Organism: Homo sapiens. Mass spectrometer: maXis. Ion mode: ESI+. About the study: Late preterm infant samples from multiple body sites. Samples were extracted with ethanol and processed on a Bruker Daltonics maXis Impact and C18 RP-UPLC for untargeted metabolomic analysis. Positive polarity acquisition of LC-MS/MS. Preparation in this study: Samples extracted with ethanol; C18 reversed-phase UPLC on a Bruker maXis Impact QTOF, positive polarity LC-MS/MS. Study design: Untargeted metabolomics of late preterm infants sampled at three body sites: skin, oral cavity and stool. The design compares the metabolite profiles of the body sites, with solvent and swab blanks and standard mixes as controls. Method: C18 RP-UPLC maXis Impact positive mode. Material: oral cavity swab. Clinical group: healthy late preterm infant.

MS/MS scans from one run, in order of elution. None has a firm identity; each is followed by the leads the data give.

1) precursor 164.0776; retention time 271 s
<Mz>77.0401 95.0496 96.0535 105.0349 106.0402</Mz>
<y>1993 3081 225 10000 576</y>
Ion formula C10H11O2+; adduct and structure open. The selected precursor is its M+1 isotope peak.

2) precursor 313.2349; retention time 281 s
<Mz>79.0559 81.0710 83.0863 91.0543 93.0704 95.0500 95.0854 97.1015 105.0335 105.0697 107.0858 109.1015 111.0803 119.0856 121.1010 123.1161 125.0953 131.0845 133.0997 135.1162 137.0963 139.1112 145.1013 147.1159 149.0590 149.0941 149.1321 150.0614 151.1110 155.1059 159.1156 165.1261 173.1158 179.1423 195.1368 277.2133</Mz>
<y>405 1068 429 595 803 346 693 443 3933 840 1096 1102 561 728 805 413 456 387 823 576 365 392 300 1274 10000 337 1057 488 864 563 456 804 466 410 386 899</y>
<ann>"C6H7+" "C6H9+" "C6H11+" "C7H7+" "C7H9+" "" "C7H11+" "C7H13+" "C7H5O+" "C8H9+" "C8H11+" "C8H13+" "C7H11O+" "C9H11+" "C9H13+" "C9H15+" "C8H13O+" "" "C10H13+" "C10H15+" "" "" "" "C11H15+" "C9H9O2+" "" "C11H17+" "" "C10H15O+" "C9H15O2+" "C12H15+" "C11H17O+" "C9H17O3+" "C12H19O+" "" "C18H29O2+ (2 H2O lost)"</ann>
Likely formula C18H32O4 ([M+H]+, ion C18H33O4+).

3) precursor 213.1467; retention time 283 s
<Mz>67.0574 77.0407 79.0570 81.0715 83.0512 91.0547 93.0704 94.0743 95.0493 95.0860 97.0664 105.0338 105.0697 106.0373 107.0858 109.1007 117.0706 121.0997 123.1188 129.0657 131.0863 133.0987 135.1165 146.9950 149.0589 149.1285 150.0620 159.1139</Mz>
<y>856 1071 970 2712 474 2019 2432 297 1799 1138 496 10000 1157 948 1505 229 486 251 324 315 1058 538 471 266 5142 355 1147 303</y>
<ann>"" "" "" "C6H9+" "" "C7H7+" "C7H9+" "" "C6H7O+" "C7H11+" "C6H9O+" "C7H5O+" "C8H9+" "" "C8H11+" "" "C9H9+ (C3H12O3 lost)" "" "" "" "C10H11+ (C2H10O3 lost)" "" "C10H15+ (C2H6O3 lost)" "" "" "" "" ""</ann>
Ion formula probably C12H21O3+. This scan alone may not settle the call.

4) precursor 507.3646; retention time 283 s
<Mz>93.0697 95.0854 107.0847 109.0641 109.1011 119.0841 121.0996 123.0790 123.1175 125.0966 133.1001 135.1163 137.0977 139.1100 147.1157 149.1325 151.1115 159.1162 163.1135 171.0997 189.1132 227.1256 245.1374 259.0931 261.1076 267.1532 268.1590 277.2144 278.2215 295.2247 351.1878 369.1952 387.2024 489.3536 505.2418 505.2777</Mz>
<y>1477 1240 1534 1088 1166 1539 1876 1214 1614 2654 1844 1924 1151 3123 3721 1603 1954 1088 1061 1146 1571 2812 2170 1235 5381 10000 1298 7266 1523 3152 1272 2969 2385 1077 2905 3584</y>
<ann>"C7H9+" "C7H11+" "C8H11+" "C7H9O+" "C8H13+" "C9H11+" "C9H13+" "C8H11O+" "C9H15+" "C8H13O+" "C10H13+" "C10H15+" "C9H13O+" "C9H15O+" "C11H15+" "C11H17+" "C10H15O+" "C12H15+" "C11H15O+" "C9H15O3+" "C9H17O4+" "C12H19O4+" "C12H21O5+" "" "" "" "" "C18H29O2+" "" "C18H31O3+" "" "" "" "C30H49O5+ (H2O lost)" "" ""</ann>
Ion formula C30H51O6+; adduct and structure open.

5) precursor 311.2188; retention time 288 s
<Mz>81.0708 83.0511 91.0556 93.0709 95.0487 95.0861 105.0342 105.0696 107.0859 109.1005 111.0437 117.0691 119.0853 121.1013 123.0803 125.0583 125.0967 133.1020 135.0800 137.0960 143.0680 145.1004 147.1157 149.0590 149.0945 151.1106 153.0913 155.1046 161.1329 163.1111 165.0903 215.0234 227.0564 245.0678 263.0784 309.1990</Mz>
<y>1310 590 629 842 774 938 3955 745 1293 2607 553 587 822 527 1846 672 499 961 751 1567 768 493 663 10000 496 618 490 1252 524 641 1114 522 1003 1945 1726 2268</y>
<ann>"C6H9+" "" "C7H7+" "C7H9+" "C6H7O+" "C7H11+" "C7H5O+" "C8H9+" "C8H11+" "C8H13+" "C6H7O2+" "C9H9+" "C9H11+" "C9H13+" "C8H11O+" "C7H9O2+" "C8H13O+" "C10H13+" "C9H11O+" "C9H13O+" "" "C11H13+" "C11H15+" "C9H9O2+" "C10H13O+" "C10H15O+" "C9H13O2+" "" "C12H17+" "C11H15O+" "C10H13O2+" "" "" "" "" ""</ann>
Ion formula C18H31O4+; adduct and structure open. This scan alone may not settle the call.

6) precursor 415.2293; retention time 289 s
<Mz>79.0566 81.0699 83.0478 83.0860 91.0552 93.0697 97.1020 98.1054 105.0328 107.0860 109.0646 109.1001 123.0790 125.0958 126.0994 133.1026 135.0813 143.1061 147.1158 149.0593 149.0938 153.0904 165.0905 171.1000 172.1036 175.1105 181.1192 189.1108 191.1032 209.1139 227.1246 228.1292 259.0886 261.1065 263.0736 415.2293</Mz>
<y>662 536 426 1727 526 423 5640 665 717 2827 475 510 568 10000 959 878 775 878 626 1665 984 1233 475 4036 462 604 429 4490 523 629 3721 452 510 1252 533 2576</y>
<ann>"" "C6H9+" "C5H7O+" "C6H11+" "C7H7+" "C7H9+" "C7H13+" "" "C7H5O+" "C8H11+" "C7H9O+" "C8H13+" "C8H11O+" "C8H13O+" "" "C10H13+" "C9H11O+" "C8H15O2+" "C11H15+" "C9H9O2+" "" "C9H13O2+" "C10H13O2+" "C9H15O3+" "" "C12H15O+" "" "C9H17O4+" "" "" "" "" "" "" "C10H15O8+" "precursor"</ann>
Ion formula C21H35O8+; adduct and structure open. This scan alone may not settle the call.

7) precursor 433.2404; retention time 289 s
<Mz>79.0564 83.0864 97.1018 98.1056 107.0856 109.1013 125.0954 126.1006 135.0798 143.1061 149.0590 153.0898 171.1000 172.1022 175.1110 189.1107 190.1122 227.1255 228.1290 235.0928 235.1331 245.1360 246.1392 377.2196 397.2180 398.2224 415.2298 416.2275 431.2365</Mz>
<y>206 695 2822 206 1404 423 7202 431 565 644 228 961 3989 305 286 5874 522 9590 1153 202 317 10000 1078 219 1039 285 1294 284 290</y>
<ann>"" "C6H11+" "C7H13+" "" "C8H11+" "C8H13+" "C8H13O+" "" "C9H11O+" "C8H15O2+" "" "C9H13O2+" "C9H15O3+" "" "" "C9H17O4+" "" "C12H19O4+" "" "" "" "C12H21O5+" "" "" "C21H33O7+ (2 H2O lost)" "" "C21H35O8+ (H2O lost)" "" ""</ann>
Ion formula probably C21H37O9+.

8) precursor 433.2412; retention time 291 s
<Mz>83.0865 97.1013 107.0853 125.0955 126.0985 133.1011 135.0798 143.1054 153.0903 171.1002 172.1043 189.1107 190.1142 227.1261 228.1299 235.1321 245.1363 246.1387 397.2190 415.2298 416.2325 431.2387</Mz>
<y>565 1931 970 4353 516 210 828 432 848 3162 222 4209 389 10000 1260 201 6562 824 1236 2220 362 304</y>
<ann>"C6H11+" "C7H13+" "C8H11+" "C8H13O+" "" "" "C9H11O+" "C8H15O2+" "C9H13O2+" "C9H15O3+" "" "C9H17O4+" "" "C12H19O4+" "" "" "C12H21O5+" "" "C21H33O7+ (2 H2O lost)" "C21H35O8+ (H2O lost)" "" ""</ann>
Ion formula probably C21H37O9+.

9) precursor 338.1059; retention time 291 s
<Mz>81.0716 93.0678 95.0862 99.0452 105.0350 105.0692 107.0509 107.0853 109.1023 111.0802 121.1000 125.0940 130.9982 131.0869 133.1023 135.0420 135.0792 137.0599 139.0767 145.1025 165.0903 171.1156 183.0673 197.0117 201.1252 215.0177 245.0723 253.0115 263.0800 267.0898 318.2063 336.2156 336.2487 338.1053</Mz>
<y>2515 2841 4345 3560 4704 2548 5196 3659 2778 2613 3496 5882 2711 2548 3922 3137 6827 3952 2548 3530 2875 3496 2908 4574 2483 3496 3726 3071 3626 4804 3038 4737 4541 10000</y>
<ann>"C6H9+" "" "C7H11+" "C5H7O2+" "" "C8H9+" "" "C8H11+" "C8H13+" "C7H11O+" "C9H13+" "" "C4H3O5+" "C10H11+" "C10H13+" "" "C9H11O+" "C8H9O2+" "C8H11O2+" "C11H13+" "C10H13O2+" "C13H15+" "" "" "C14H17O+" "" "" "" "" "" "" "" "" "precursor"</ann>
Ion formula probably C16H20NO5S+.
Possible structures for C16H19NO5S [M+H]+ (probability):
  COC(=O)c1sccc1NC(=O)C1CC(C)=C(C)CC1C(=O)O 39%
  C=C(C)C1(OS(=O)(=O)c2ccc([N+](=O)[O-])cc2)C2CCCCC21 4%
  none of these 57%

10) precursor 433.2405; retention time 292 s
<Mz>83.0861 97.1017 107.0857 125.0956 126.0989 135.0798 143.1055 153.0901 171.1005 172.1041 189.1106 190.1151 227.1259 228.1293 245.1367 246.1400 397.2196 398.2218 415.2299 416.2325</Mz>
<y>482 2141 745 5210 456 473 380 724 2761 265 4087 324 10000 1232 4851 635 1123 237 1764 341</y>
<ann>"C6H11+" "C7H13+" "C8H11+" "C8H13O+" "" "C9H11O+" "" "C9H13O2+" "C9H15O3+" "" "C9H17O4+" "" "C12H19O4+" "" "C12H21O5+" "" "C21H33O7+ (2 H2O lost)" "" "C21H35O8+ (H2O lost)" ""</ann>
Ion formula probably C21H37O9+.

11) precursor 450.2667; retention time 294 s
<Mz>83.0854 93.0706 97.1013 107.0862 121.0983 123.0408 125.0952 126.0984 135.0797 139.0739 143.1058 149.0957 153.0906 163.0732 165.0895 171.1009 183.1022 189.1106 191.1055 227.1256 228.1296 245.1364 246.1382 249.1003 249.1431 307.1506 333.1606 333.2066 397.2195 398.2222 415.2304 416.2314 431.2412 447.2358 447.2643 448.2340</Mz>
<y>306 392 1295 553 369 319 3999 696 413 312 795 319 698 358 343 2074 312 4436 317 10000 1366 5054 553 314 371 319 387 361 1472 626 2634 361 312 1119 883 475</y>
<ann>"" "" "C7H13+" "C8H11+" "" "" "C8H13O+" "" "C9H11O+" "" "C8H15O2+" "" "C9H13O2+" "" "" "C9H15O3+" "" "C9H17O4+" "" "C12H19O4+" "" "C12H21O5+" "" "" "" "" "" "" "C21H33O7+ (2 H2O + NH3 lost)" "" "C21H35O8+ (H2O + NH3 lost)" "" "" "" "" ""</ann>
Ion formula probably C21H40NO9+.

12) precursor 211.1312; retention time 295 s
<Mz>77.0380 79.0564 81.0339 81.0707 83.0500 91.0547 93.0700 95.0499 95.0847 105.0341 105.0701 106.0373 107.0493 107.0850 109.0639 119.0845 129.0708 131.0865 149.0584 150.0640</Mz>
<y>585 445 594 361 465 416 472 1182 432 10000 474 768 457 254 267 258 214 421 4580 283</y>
<ann>"C6H5+" "" "C5H5O+" "" "C5H7O+" "C7H7+" "C7H9+" "C6H7O+" "C7H11+" "C7H5O+" "C8H9+" "" "C7H7O+" "" "" "" "" "C10H11+ (C2H8O3 lost)" "C9H9O2+ (C3H10O lost)" ""</ann>
Likely formula C12H18O3 ([M+H]+, ion C12H19O3+).

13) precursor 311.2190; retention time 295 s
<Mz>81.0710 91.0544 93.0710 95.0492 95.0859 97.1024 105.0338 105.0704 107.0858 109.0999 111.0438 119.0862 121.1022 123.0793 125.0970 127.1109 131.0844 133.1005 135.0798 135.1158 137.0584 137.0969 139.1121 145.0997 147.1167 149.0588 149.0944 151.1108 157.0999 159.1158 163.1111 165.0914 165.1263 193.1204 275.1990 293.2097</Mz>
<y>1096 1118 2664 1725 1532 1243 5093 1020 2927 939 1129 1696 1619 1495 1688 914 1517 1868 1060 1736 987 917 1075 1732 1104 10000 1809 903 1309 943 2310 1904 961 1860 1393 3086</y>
<ann>"C6H9+" "C7H7+" "C7H9+" "C6H7O+" "C7H11+" "C7H13+" "C7H5O+" "C8H9+" "C8H11+" "C8H13+" "C6H7O2+" "C9H11+" "C9H13+" "C8H11O+" "C8H13O+" "C8H15O+" "C10H11+" "C10H13+" "C9H11O+" "C10H15+" "C8H9O2+" "C9H13O+" "C9H15O+" "C11H13+" "C11H15+" "C9H9O2+" "C10H13O+" "C10H15O+" "C12H13+" "C12H15+" "C11H15O+" "C10H13O2+" "C11H17O+" "C12H17O2+" "C18H27O2+ (2 H2O lost)" "C18H29O3+ (H2O lost)"</ann>
Ion formula C18H31O4+; adduct and structure open. This scan alone may not settle the call.

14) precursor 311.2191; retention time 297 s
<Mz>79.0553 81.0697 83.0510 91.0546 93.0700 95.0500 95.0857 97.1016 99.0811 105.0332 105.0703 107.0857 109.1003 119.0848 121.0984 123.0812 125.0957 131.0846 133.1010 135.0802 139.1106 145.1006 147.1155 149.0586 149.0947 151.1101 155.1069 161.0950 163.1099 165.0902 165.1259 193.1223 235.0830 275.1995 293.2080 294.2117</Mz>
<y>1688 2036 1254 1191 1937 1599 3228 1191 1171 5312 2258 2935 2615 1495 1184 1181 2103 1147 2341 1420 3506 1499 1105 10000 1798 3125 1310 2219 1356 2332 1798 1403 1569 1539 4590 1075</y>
<ann>"C6H7+" "C6H9+" "C5H7O+" "C7H7+" "C7H9+" "C6H7O+" "C7H11+" "C7H13+" "C6H11O+" "C7H5O+" "C8H9+" "C8H11+" "C8H13+" "C9H11+" "" "C8H11O+" "C8H13O+" "C10H11+" "C10H13+" "C9H11O+" "C9H15O+" "C11H13+" "C11H15+" "C9H9O2+" "C10H13O+" "C10H15O+" "C9H15O2+" "C11H13O+" "C11H15O+" "C10H13O2+" "C11H17O+" "C12H17O2+" "" "C18H27O2+ (2 H2O lost)" "C18H29O3+ (H2O lost)" ""</ann>
Ion formula probably C18H31O4+. This scan alone may not settle the call.

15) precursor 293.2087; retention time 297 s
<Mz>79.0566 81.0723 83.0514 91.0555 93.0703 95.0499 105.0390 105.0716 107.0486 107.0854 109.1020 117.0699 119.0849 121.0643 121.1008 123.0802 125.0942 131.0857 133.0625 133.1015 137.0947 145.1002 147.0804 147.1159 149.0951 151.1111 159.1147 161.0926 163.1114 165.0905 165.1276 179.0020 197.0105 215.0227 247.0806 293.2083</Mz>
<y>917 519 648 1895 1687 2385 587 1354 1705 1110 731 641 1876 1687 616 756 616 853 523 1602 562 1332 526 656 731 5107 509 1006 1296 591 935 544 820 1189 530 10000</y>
<ann>"" "" "" "C7H7+" "C7H9+" "C6H7O+" "" "C8H9+" "C7H7O+" "C8H11+" "C8H13+" "C9H9+" "C9H11+" "C8H9O+" "C9H13+" "C8H11O+" "" "C10H11+" "" "C10H13+" "C9H13O+" "C11H13+" "C10H11O+" "C11H15+" "C10H13O+" "C10H15O+" "" "" "C11H15O+" "C10H13O2+" "C11H17O+" "" "" "" "" "precursor"</ann>
Ion formula probably C18H29O3+.

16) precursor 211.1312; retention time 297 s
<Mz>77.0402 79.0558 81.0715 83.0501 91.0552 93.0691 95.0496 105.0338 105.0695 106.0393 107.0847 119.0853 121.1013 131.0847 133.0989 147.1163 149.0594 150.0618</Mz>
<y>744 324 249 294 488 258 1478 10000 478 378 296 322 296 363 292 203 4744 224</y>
<ann>"C6H5+" "" "" "" "C7H7+" "" "C6H7O+" "C7H5O+" "C8H9+" "" "" "" "" "" "" "" "C9H9O2+ (C3H10O lost)" ""</ann>
Likely formula C12H18O3 ([M+H]+, ion C12H19O3+). This scan alone may not settle the call.
